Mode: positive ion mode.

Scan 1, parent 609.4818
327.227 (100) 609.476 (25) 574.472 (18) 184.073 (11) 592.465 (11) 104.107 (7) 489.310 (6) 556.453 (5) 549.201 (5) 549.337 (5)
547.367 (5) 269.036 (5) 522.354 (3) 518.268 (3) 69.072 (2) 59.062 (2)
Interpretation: By mass alone: 104.107 C5H14NO+. Formula candidates: C35H65N2O6+ (49% of fragment height). tR 2.5 min.

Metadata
Organism or sample type: Homo sapiens
Material: postmortem serum
Method: positive mode
Clinical group: control (non-SIDS death)
Dataset: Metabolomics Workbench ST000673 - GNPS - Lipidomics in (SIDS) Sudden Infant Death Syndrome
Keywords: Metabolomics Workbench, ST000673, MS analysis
